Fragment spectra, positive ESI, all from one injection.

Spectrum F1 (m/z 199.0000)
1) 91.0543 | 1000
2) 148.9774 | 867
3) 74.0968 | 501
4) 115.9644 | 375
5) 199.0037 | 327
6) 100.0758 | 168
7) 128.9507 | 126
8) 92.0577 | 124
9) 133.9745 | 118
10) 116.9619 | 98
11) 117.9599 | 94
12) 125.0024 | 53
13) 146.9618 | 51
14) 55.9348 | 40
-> Likely inorganic or metal-containing ion. Observed at 185 s.

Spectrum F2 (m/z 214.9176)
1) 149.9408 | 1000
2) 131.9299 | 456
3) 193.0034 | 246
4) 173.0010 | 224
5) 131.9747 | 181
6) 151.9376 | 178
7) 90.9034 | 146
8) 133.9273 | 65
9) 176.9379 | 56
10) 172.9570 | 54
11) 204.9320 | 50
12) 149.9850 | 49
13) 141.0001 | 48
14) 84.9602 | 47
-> Likely inorganic or metal-containing ion. Observed at 235 s.

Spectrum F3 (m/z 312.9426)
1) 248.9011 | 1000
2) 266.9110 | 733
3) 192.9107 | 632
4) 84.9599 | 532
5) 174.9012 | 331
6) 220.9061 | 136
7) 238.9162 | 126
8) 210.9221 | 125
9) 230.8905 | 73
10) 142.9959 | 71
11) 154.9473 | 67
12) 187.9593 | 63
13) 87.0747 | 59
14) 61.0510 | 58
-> Likely inorganic or metal-containing ion. Observed at 320 s.

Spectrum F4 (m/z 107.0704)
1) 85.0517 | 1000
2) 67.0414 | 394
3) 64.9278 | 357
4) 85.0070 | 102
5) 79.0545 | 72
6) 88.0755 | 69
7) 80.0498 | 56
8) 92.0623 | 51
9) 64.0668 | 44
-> Unknown. Observed at 286 s.

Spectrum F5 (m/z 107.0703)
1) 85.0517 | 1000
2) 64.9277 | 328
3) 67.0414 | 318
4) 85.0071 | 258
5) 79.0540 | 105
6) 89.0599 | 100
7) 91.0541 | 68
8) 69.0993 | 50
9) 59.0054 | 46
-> Best ion formula, uncertain: C4H11O3+. This spectrum alone may not be enough to confirm it. Much of the strong signal is not assigned to this ion. Observed at 256 s.

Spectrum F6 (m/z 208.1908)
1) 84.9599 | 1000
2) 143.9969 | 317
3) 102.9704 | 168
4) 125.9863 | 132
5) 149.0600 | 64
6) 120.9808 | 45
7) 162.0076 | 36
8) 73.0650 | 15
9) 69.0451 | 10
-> Best ion formula, uncertain: C10H26NO3+. This spectrum alone may not be enough to confirm it. Much of the strong signal is not assigned to this ion. Observed at 170 s.

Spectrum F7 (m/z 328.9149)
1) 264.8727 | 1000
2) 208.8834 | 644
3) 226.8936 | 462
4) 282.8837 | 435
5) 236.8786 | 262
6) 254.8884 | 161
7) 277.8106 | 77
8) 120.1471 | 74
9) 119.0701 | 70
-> Likely inorganic or metal-containing ion. Observed at 247 s.

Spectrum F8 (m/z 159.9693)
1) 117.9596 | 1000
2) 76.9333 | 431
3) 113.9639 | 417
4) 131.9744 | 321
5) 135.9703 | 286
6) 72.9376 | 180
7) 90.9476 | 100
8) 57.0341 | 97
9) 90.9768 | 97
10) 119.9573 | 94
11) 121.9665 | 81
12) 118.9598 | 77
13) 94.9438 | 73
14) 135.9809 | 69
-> Likely inorganic or metal-containing ion. Observed at 317 s.

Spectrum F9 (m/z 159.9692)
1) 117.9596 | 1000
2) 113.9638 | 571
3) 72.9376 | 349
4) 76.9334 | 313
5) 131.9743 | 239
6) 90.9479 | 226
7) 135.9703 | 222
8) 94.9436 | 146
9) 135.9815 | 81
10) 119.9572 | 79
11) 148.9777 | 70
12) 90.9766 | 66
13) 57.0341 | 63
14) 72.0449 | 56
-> Likely inorganic or metal-containing ion. Observed at 286 s.

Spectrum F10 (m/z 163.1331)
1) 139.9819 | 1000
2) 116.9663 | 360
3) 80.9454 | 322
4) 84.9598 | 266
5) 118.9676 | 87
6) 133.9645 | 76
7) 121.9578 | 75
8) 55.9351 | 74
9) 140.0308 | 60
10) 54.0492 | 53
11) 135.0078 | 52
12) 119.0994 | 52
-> Best ion formula, uncertain: C8H19O3+. Much of the strong signal is not assigned to this ion. Observed at 42 s.

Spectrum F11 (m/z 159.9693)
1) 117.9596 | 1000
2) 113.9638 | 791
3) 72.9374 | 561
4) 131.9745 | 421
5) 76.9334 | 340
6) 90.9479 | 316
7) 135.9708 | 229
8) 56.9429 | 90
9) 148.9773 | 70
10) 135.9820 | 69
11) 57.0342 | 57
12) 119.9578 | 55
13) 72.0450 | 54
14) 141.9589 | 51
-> Likely inorganic or metal-containing ion. Observed at 250 s.

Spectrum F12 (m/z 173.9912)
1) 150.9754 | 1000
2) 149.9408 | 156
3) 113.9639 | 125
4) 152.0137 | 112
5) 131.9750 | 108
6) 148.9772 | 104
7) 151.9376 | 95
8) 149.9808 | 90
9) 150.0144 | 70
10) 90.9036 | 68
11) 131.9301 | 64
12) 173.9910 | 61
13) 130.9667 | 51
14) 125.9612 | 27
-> Likely inorganic or metal-containing ion. Observed at 160 s.

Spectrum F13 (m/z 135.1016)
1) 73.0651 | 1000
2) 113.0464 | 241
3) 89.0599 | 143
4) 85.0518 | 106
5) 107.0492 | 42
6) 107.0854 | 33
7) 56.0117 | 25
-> [M+H]+ of C6H14O3, probably 2-(2-Ethoxyethoxy)ethanol, CCOCCOCCO. Class: Organooxygen compounds. Observed at 302 s.
Peaks: 89.0599 C4H9O2+ (loss of C2H6O) | 73.0651 C4H9O+ (piece *CCOCC)
Ranked candidates for C6H14O3 [M+H]+: 0.78 2-(2-Ethoxyethoxy)ethanol, CCOCCOCCO | 0.22 none of these

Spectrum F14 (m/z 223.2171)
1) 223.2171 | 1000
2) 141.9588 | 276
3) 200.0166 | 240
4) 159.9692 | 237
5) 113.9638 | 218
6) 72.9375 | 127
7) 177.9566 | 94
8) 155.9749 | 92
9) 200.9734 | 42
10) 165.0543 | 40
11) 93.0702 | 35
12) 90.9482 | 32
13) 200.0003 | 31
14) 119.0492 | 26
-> Composition C14H27N2+; not identified further. A better scan would help confirm this. Observed at 277 s.

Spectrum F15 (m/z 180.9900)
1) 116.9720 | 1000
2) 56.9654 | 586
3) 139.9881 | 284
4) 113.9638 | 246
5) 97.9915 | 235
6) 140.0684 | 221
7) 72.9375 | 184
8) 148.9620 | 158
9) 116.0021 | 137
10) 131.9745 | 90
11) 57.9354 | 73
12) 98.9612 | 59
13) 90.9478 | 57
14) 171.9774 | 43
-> Likely inorganic or metal-containing ion. Observed at 324 s.

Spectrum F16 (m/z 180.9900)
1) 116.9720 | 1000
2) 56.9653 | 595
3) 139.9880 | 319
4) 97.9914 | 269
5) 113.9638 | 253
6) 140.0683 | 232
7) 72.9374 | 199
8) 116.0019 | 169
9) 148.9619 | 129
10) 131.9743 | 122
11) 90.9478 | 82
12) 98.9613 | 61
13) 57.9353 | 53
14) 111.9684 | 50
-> Likely inorganic or metal-containing ion. Observed at 288 s.

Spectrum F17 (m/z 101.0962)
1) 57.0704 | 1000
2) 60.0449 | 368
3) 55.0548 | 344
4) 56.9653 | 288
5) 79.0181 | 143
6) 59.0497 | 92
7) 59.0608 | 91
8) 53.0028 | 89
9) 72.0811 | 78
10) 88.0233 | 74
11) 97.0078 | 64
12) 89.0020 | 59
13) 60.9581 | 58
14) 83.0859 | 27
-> C6H13O+; most likely C6H12O as [M+H]+. No structure assigned. Class: Organooxygen compounds. Observed at 173 s.
Peaks: 59.0497 C3H7O+ (loss of C3H6) | 57.0704 C4H9+ (loss of C2H4O) | 55.0548 C4H7+ (loss of C2H6O)
Ranked candidates for C6H12O [M+H]+: 0.06 n-Butyl vinyl ether, C=COCCCC | 0.04 3,3-Dimethylbutyraldehyde, CC(C)(C)CC=O | 0.90 none of these

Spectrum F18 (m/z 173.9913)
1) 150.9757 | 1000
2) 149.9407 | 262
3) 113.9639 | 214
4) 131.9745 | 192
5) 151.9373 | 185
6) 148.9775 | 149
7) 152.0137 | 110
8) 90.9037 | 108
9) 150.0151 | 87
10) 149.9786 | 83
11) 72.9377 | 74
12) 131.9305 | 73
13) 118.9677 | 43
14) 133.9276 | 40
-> Likely inorganic or metal-containing ion. Observed at 73 s.

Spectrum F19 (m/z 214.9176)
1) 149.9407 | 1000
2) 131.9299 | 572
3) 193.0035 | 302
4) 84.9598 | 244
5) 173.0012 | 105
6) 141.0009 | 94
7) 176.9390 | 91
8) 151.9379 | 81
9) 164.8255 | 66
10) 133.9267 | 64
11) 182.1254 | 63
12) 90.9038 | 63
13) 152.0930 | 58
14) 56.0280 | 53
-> Likely inorganic or metal-containing ion. Observed at 130 s.

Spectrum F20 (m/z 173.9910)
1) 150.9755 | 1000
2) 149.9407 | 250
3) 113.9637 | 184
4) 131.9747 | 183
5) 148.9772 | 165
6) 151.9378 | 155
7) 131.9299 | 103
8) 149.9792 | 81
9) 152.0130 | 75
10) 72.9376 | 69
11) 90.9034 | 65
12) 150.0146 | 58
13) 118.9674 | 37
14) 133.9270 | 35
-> Likely inorganic or metal-containing ion. Observed at 9 s.

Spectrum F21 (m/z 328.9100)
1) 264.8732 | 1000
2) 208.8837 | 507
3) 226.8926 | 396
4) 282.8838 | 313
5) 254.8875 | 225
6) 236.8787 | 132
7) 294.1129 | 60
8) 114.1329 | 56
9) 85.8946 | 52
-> Likely inorganic or metal-containing ion. Observed at 217 s.

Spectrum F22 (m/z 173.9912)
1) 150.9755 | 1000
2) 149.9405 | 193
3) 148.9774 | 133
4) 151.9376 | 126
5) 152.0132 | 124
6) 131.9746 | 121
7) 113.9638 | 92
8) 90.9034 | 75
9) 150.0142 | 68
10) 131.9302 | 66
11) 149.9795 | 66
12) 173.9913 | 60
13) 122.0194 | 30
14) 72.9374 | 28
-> Likely inorganic or metal-containing ion. Observed at 130 s.

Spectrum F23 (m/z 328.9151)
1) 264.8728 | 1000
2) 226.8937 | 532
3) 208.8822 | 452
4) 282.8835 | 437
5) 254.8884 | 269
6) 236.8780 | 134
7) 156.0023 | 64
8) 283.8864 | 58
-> Likely inorganic or metal-containing ion. Observed at 187 s.

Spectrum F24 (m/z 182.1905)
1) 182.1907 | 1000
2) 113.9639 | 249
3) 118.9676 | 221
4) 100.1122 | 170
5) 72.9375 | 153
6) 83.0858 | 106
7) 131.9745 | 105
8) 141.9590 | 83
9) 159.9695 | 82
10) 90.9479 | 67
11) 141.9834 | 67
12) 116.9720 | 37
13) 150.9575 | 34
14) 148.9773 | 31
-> Composition C12H24N+; not identified further. Observed at 370 s.

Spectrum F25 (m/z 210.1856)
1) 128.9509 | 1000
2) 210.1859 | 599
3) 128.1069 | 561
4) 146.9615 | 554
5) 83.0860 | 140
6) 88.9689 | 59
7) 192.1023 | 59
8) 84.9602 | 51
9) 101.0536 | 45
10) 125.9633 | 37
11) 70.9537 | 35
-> Likely inorganic or metal-containing ion. Observed at 333 s.

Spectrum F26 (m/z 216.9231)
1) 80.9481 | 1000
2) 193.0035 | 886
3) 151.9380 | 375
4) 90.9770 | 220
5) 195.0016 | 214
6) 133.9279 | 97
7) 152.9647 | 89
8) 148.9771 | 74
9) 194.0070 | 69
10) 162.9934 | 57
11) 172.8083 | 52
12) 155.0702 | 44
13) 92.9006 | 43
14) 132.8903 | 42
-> Likely inorganic or metal-containing ion. Observed at 373 s.

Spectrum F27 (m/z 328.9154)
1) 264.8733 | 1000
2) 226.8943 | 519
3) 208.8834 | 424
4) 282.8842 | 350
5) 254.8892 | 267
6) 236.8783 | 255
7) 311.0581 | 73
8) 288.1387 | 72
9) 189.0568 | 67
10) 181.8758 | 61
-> Likely inorganic or metal-containing ion. Observed at 277 s.

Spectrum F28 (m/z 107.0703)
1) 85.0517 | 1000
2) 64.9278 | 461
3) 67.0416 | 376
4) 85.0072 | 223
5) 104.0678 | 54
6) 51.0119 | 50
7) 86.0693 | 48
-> Best ion formula, uncertain: C4H11O3+. Possibly formed in the source. Much of the strong signal is not assigned to this ion. Observed at 378 s.

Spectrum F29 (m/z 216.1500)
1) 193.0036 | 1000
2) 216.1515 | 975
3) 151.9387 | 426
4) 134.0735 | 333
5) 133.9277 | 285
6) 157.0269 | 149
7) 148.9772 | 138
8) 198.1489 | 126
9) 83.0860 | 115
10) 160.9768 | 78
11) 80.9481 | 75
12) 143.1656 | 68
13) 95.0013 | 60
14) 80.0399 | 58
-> Best ion formula, uncertain: C12H23ClN+. This spectrum alone may not be enough to confirm it. Much of the strong signal is not assigned to this ion. Observed at 179 s.

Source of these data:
Acquired on: Q Exactive
Sample: run type: blank
Data set: ONR Primary - Rat - fecal
